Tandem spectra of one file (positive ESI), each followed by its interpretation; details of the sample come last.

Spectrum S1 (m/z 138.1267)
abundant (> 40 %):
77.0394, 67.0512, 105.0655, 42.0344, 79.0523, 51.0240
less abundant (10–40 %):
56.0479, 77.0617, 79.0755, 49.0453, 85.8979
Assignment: Losses from the precursor: C3H9N to 79.0523. Small ions: 42.0344 C2H4N+. tR 6.2 min.

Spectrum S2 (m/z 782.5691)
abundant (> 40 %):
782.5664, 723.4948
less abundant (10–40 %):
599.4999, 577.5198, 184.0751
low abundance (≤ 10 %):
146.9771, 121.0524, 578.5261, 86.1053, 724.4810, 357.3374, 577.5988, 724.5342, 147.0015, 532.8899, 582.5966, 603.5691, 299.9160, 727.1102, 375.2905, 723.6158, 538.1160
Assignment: Likely the lipid PC 34:1 (C42H82NO8P, [M+Na]+). Estimated probability 0.74. tR 5.6 min.
Peak assignments: 121.0524: C7H7NO+• | 184.0751: C12H10NO+ | 582.5966: C41H76N+ | 723.4948: C39H73NaO8P+ (loss of C3H9N) | 782.5664: C42H82NNaO8P+ precursor

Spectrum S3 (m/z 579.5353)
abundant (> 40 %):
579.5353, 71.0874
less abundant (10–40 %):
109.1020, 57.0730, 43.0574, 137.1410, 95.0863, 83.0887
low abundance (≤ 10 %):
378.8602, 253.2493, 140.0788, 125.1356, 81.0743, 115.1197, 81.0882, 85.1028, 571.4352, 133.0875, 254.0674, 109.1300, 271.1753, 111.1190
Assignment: Composition C37H71O4+; not identified further. This scan alone may not settle the call. Much of the strong signal is not assigned to this ion. tR 5.8 min.

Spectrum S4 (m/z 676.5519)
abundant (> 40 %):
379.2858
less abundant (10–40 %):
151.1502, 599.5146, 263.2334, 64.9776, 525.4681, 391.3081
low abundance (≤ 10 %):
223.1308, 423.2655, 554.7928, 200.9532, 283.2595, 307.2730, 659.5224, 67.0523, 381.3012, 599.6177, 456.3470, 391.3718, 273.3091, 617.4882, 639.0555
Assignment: Composition C41H74NO6+; not identified further. This scan alone may not settle the call. tR 6.5 min.

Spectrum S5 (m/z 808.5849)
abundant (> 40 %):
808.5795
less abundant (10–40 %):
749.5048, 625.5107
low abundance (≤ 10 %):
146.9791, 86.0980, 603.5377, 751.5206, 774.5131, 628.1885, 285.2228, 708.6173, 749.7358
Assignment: Ion formula probably C44H84NNaO8P+. Class: Glycerophospholipids. Estimated probability 0.64. tR 5.7 min.
Peak assignments: 749.5048: C41H75NaO8P+ (loss of C3H9N) | 751.5206: C41H77NaO8P+ (loss of C3H7N) | 808.5795: C44H84NNaO8P+ precursor

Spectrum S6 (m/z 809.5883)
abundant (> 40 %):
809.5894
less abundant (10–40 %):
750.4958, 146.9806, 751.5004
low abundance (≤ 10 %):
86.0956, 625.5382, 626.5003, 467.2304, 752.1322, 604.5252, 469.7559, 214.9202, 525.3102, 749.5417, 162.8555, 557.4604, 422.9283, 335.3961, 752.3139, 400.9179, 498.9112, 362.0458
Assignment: Ion formula probably C44H84NNaO8P+. What was isolated is the M+1 isotope of that ion. tR 5.7 min.

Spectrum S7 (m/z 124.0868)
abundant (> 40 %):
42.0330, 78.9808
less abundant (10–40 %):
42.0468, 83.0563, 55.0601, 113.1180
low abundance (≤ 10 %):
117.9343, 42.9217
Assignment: [M+H]+ of C6H9N3; best candidate, uncertain: 3,3'-Iminobispropanenitrile, N#CCCNCCC#N. Class: Organonitrogen compounds. Estimated probability 0.64. tR 6.5 min.
Ranked candidates for C6H9N3 [M+H]+: 3,3'-Iminobispropanenitrile, N#CCCNCCC#N 0.64 | 2,5-dimethylpyrimidin-4-amine, Cc1ncc(C)c(N)n1 0.08 | none of these 0.28
Peak assignments: 42.0330: C2H4N+ (loss of C4H6N2)

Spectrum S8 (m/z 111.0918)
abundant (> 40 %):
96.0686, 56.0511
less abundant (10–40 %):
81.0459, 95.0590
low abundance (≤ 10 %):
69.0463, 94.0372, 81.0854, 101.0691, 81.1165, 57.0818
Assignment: Composition C6H11N2+; not identified further. tR 6.4 min.

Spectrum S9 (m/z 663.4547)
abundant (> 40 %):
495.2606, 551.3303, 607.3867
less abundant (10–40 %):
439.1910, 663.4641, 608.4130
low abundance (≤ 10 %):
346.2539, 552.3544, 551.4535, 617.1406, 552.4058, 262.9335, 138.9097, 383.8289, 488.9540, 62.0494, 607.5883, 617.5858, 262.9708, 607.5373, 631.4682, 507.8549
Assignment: Composition C42H64O4P+; not identified further. This scan alone may not settle the call. tR 6.4 min.

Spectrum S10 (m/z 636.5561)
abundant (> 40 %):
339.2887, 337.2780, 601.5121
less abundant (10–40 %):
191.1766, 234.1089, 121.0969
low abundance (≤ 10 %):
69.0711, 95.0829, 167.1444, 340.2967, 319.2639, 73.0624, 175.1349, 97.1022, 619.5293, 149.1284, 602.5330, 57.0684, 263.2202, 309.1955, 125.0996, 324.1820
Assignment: Ion C39H74NO5+, likely [M+NH4]+ of C39H70O5; structure open. tR 6.5 min.

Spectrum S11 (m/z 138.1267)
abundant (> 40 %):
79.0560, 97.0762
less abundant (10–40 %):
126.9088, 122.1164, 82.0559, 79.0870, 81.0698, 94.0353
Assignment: Small ions: 81.0698 C6H9+. tR 5.7 min.

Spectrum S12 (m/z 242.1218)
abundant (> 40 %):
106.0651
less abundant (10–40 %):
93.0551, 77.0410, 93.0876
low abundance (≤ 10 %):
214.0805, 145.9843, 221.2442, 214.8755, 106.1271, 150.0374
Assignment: Small ions: 106.0651 C7H8N+. tR 6.4 min.

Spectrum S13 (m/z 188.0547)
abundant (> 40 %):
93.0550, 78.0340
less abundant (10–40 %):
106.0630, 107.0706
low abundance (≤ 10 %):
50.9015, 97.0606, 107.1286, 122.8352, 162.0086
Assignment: Small ions: 107.0706 C4H11O3+, 93.0550 C3H9O3+, 78.0340 C5H4N+. tR 6.6 min.

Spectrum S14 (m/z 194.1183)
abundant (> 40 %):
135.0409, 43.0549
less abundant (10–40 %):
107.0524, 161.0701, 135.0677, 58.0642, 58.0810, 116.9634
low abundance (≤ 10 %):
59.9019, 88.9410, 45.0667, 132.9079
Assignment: Ion C11H16NO2+, likely [M+H]+ of C11H15NO2; structure open. Much of the strong signal is not assigned to this ion. tR 5.9 min.

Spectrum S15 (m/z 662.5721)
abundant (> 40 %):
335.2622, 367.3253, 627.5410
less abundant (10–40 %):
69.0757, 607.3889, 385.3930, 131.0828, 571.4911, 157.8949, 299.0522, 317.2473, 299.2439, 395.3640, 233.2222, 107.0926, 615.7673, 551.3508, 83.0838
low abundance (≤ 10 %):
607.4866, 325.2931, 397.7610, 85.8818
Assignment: Ion formula probably C41H76NO5+. Much of the strong signal is not assigned to this ion. tR 6.7 min.

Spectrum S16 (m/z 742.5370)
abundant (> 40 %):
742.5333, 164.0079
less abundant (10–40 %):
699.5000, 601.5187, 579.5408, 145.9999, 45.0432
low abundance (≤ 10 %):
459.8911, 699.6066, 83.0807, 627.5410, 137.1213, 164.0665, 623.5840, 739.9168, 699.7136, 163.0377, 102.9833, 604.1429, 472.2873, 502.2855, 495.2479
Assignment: Likely the lipid PE 34:0 (C39H78NO8P, [M+Na]+). Estimated probability 0.74. tR 6.4 min.
Peak assignments: 145.9999: C4H5NO3P+ | 163.0377: C9H7O3+ | 164.0079: C2H8NNaO4P+ | 742.5333: C39H78NNaO8P+ precursor

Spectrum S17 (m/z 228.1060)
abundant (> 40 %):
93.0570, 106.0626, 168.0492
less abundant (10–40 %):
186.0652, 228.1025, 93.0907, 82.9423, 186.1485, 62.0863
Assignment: Ion formula probably C11H18NO2S+. The call may need more than this one scan. tR 6.4 min.

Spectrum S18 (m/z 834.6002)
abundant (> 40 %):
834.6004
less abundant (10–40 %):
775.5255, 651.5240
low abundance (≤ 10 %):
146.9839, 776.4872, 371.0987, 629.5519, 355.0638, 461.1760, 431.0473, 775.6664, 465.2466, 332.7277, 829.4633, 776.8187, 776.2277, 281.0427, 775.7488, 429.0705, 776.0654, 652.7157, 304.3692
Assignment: Ion C46H86NNaO8P+, likely [M+Na]+ of C46H86NO8P; structure open. Class: Glycerophospholipids. Estimated probability 0.74. tR 5.8 min.
Peak assignments: 146.9839: C4H4O4P+ | 775.5255: C43H77NaO8P+ (loss of C3H9N) | 834.6004: C46H86NNaO8P+ precursor

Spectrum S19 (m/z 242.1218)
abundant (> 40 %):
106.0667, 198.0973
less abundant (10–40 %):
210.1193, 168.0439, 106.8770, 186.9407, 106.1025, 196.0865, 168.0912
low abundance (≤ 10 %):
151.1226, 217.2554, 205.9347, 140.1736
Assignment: Ion formula probably C12H20NO2S+. The call may need more than this one scan. Much of the strong signal is not assigned to this ion. tR 6.8 min.

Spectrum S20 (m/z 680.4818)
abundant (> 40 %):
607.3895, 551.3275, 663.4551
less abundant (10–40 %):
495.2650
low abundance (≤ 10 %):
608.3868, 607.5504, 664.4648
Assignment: Likely Tris(2,4-di-tert-butylphenyl)phosphate, CC(C)(C)c1ccc(OP(=O)(Oc2ccc(C(C)(C)C)cc2C(C)(C)C)Oc2ccc(C(C)(C)C)cc2C(C)(C)C)c(C(C)(C)C)c1 (C42H63O4P, [M+NH4]+). Class: Organic phosphoric acids and derivatives. Estimated probability 0.71. tR 6.0 min.
Ranked candidates for C42H63O4P [M+NH4]+: Tris(2,4-di-tert-butylphenyl)phosphate, CC(C)(C)c1ccc(OP(=O)(Oc2ccc(C(C)(C)C)cc2C(C)(C)C)Oc2ccc(C(C)(C)C)cc2C(C)(C)C)c(C(C)(C)C)c1 0.71 | tris(3,5-ditert-butylphenyl) phosphate, CC(C)(C)c1cc(OP(=O)(Oc2cc(C(C)(C)C)cc(C(C)(C)C)c2)Oc2cc(C(C)(C)C)cc(C(C)(C)C)c2)cc(C(C)(C)C)c1 0.04 | none of these 0.25
Peak assignments: 495.2650: C30H40O4P+ | 551.3275: C34H48O4P+ | 607.3895: C38H56O4P+ (loss of C4H11N) | 608.3868: C37H55NO4P+ (loss of C5H12) | 663.4551: C42H64O4P+ (loss of NH3)

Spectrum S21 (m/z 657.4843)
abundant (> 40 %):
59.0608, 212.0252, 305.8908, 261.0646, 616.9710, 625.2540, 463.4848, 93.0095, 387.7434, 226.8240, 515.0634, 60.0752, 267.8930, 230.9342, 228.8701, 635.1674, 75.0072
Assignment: Ion formula probably C39H70KO5+. This ion alone may not settle the call. tR 6.5 min.

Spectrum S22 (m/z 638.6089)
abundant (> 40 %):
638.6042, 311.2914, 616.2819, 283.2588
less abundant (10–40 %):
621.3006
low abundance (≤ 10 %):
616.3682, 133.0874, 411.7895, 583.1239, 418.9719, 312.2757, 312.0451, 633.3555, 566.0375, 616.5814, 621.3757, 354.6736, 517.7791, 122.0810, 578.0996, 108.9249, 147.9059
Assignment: Composition C40H80NO4+; not identified further. tR 5.6 min.

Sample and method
Species: Arabidopsis thaliana
Run details: genotype: transgenic line 133 (introduced gene); method: Q-TOF positive MS/MS
Title: Metabolomics Workbench ST000320 - GNPS - Single treatment gene impact on Arabidopsis metabolites
MassIVE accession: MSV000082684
